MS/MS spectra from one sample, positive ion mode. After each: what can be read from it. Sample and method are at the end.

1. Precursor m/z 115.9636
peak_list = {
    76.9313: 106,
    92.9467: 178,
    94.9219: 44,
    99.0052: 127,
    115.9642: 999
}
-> Reads as inorganic or metal-containing ion. (p = 0.65). Retention 9.1 min.

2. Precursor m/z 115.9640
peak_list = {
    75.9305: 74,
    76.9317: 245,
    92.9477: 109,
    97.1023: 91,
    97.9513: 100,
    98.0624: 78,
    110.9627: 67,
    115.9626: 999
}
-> Reads as inorganic or metal-containing ion. (p = 0.65). Retention 9.3 min.

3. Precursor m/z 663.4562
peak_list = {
    82.0736: 72,
    125.1341: 60,
    152.0679: 68,
    163.1536: 77,
    183.8724: 59,
    188.1485: 71,
    189.1604: 59,
    221.1720: 77,
    227.0913: 59,
    234.1776: 59,
    251.0480: 59,
    259.0707: 66,
    264.2694: 81,
    307.1042: 72,
    327.0759: 651,
    328.0836: 128,
    383.1388: (454, "C22H24O4P+"),
    429.0899: 84,
    439.2043: (432, "C26H32O4P+"),
    440.2105: 97,
    495.2656: (567, "C30H40O4P+"),
    496.2701: 71,
    551.3365: 282,
    552.3249: 153,
    607.3916: (999, "C38H56O4P+ (C4H8 lost)"),
    608.3979: 165,
    661.4686: 94,
    663.4557: (517, "precursor")
}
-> Tentatively Tris(2,4-di-tert-butylphenyl)phosphate, CC(C)(C)c1ccc(OP(=O)(Oc2ccc(C(C)(C)C)cc2C(C)(C)C)Oc2ccc(C(C)(C)C)cc2C(C)(C)C)c(C(C)(C)C)c1 or a related isomer (C42H63O4P, [M+H]+). A better scan would help confirm this. (p = 0.54). Retention 9.1 min.
Possible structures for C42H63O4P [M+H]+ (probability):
Tris(2,4-di-tert-butylphenyl)phosphate, CC(C)(C)c1ccc(OP(=O)(Oc2ccc(C(C)(C)C)cc2C(C)(C)C)Oc2ccc(C(C)(C)C)cc2C(C)(C)C)c(C(C)(C)C)c1 (0.19)
tris(2,6-ditert-butylphenyl) phosphate, CC(C)(C)c1cccc(C(C)(C)C)c1OP(=O)(Oc1c(C(C)(C)C)cccc1C(C)(C)C)Oc1c(C(C)(C)C)cccc1C(C)(C)C (0.04)
not listed (0.77)

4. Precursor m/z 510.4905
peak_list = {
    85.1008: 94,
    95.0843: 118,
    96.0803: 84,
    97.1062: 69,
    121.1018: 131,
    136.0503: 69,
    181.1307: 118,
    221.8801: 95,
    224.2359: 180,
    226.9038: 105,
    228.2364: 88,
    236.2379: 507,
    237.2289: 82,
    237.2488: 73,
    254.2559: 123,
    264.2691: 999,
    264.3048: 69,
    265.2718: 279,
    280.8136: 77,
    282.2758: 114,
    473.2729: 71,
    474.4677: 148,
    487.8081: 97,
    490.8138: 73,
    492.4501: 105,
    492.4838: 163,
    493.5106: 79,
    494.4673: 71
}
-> Ion formula C32H64NO3+; adduct and structure open. A better scan would help confirm this. Retention 9.3 min.

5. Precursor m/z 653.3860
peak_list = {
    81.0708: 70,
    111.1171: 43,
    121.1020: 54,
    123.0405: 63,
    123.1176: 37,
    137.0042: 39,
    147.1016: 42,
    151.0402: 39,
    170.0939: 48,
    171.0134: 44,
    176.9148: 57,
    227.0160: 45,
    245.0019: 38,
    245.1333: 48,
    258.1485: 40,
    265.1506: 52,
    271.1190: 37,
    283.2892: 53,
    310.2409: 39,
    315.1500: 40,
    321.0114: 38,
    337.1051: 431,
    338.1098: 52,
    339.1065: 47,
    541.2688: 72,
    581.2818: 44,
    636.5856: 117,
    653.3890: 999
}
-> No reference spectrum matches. No confident formula. Low-mass fragments fit 147.1016 C7H15O3+, 111.1171 C8H15+. Retention 9.3 min.

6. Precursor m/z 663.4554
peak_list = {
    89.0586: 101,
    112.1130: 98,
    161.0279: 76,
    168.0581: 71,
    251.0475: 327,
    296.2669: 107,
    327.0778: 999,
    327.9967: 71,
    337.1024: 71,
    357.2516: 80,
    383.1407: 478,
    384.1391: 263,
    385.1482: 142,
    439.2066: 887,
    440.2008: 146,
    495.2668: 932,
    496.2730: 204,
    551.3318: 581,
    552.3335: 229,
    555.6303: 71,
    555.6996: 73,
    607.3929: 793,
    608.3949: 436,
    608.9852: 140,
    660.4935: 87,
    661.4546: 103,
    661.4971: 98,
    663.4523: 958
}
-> [M+H]+ of C42H63O4P, probably Tris(2,4-di-tert-butylphenyl)phosphate, CC(C)(C)c1ccc(OP(=O)(Oc2ccc(C(C)(C)C)cc2C(C)(C)C)Oc2ccc(C(C)(C)C)cc2C(C)(C)C)c(C(C)(C)C)c1. Retention 9.1 min.

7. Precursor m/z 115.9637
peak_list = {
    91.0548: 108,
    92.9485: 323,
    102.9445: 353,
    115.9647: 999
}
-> Reads as inorganic or metal-containing ion. A better scan would help confirm this. (p = 0.77). Retention 9.3 min.

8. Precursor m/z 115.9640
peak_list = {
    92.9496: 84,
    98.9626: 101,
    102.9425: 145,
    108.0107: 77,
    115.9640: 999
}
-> Reads as inorganic or metal-containing ion. (p = 0.65). Retention 9.3 min.

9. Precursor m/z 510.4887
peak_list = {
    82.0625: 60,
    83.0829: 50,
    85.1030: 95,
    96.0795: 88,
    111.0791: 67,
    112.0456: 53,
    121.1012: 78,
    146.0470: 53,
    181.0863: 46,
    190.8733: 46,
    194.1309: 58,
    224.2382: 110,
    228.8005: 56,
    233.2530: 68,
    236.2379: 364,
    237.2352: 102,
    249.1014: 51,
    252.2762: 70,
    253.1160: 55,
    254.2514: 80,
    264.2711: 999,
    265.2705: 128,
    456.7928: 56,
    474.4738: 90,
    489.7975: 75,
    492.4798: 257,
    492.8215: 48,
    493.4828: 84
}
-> Ion formula C32H64NO3+; adduct and structure open. Retention 9.2 min.

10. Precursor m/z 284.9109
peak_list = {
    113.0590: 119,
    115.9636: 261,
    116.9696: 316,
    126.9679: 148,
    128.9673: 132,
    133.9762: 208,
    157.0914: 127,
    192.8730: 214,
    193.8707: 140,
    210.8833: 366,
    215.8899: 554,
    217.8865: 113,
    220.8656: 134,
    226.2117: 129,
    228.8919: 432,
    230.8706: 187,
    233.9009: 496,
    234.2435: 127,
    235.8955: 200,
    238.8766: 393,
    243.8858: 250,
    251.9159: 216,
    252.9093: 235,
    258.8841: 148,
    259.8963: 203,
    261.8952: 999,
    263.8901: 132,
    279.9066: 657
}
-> Reads as inorganic or metal-containing ion. (p = 0.65). Retention 9.2 min.

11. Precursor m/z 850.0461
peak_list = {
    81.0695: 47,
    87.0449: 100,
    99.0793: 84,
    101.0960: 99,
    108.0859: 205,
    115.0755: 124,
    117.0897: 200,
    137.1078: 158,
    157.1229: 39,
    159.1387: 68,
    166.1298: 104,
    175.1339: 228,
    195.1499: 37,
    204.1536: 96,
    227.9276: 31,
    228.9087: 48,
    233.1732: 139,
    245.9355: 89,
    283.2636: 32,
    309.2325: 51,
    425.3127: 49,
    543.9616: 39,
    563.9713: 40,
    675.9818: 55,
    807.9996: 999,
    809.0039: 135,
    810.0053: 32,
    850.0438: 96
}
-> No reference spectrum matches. No confident formula. Mass differences fit C3H6 to 807.9996. Low-mass fragments fit 115.0755 C6H11O2+, 101.0960 C6H13O+. Retention 9.2 min.

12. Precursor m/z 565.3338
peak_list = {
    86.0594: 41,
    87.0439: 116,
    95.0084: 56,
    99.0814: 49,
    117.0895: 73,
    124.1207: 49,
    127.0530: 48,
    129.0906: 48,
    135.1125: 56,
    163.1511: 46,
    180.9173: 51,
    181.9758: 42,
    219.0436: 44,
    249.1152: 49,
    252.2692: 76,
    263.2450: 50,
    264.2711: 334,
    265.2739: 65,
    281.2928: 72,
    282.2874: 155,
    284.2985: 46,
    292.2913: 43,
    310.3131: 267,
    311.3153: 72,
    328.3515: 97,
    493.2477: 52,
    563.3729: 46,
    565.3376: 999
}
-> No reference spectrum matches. No confident formula. Low-mass fragments fit 135.1125 C5H15N2O2+, 129.0906 C7H13O2+, 87.0439 C4H7O2+, 86.0594 C4H8NO+. Retention 9.2 min.

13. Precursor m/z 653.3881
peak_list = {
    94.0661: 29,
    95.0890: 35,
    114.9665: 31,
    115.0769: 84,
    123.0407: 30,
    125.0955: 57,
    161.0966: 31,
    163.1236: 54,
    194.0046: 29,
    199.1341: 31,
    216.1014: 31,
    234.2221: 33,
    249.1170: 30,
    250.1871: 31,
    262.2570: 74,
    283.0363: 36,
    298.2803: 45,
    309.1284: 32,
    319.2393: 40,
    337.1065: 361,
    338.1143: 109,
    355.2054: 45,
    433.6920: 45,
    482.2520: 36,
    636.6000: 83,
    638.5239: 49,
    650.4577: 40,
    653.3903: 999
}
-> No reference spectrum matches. No confident formula. Low-mass fragments fit 125.0955 C8H13O+. Retention 9.3 min.

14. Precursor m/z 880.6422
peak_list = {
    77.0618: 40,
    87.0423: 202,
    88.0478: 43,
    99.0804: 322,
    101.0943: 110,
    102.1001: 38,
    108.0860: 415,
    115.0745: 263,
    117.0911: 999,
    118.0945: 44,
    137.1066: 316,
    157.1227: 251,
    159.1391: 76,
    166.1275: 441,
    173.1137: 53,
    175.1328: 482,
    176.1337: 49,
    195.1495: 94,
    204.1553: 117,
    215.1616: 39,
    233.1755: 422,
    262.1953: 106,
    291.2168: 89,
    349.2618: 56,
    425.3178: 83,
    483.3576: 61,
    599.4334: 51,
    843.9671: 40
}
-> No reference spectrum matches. No confident formula. Low-mass fragments fit 137.1066 C8H13N2+, 117.0911 C6H13O2+, 99.0804 C6H11O+. Retention 9.4 min.

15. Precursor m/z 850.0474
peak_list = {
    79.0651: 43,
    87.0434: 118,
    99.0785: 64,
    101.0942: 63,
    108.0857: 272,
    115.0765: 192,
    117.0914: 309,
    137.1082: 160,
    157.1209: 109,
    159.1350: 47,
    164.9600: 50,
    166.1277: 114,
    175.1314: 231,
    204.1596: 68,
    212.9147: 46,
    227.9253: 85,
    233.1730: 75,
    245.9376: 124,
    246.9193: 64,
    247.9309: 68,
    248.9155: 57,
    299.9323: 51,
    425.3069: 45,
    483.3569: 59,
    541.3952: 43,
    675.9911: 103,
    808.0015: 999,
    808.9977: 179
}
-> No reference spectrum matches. No confident formula. Low-mass fragments fit 117.0914 C6H13O2+, 87.0434 C4H7O2+. Retention 9.2 min.

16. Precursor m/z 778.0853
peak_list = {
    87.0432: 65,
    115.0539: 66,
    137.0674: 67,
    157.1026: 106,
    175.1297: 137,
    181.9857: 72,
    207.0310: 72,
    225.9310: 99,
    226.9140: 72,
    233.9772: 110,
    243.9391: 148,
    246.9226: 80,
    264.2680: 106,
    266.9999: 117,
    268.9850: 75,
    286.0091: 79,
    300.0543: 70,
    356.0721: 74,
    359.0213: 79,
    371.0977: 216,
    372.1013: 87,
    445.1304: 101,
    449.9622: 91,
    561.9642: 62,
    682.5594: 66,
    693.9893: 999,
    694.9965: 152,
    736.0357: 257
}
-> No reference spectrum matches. No confident formula. Mass differences fit C3H6 to 736.0357. Low-mass fragments fit 115.0539 C9H7+. Retention 9.0 min.

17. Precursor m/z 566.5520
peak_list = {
    81.0706: 33,
    82.0628: 42,
    87.0410: 34,
    99.0792: 25,
    108.0854: 59,
    117.0901: (66, "C6H13O2+"),
    121.1009: 32,
    137.1053: 21,
    175.1366: 38,
    236.2361: 39,
    252.2685: (110, "C17H34N+"),
    253.2897: 26,
    264.2690: (999, "C18H34N+"),
    265.2716: 142,
    266.2753: 29,
    271.1473: 20,
    279.1396: 25,
    281.2952: 33,
    282.2822: 156,
    284.2997: 41,
    299.3100: 31,
    310.3062: 46,
    327.3407: 97,
    425.3066: 21,
    518.5320: 32,
    530.5309: 53,
    548.5389: (228, "C36H70NO2+ (H2O lost)"),
    549.5474: 127
}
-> Tentatively the lipid Cer 36:1;O2 (C36H71NO3, [M+H]+). (p = 0.67). Retention 9.1 min.

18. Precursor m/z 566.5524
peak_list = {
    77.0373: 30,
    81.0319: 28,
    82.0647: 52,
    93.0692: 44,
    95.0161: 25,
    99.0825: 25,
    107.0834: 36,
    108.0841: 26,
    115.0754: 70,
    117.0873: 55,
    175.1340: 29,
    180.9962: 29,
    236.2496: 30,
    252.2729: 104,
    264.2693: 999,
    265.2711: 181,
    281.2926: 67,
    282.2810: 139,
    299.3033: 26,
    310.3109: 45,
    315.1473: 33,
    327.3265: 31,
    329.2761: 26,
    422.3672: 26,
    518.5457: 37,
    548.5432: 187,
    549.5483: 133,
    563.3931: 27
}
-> Ion formula C36H72NO3+; adduct and structure open. A better scan would help confirm this. Retention 9.1 min.

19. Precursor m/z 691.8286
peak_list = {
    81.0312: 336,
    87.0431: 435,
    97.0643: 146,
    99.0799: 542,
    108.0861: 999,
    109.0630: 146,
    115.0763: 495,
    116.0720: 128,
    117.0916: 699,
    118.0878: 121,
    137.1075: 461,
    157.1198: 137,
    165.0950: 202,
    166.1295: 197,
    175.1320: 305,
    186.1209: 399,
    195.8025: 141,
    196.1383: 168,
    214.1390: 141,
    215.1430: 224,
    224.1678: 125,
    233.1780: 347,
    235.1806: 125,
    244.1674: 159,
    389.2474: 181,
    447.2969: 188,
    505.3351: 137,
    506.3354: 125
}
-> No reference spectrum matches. No confident formula. Low-mass fragments fit 137.1075 C8H13N2+, 99.0799 C6H11O+, 97.0643 C6H9O+. Retention 9.3 min.

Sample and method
Sample origin: Homo sapiens
Acquired on: maXis
Preparation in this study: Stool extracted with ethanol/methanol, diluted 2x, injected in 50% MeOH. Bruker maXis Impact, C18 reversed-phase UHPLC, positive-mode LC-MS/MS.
Sample: material: stool; treatment: antibiotic use within <1 month; clinical group: vaginal birth; extract: 90% EtOH
Project: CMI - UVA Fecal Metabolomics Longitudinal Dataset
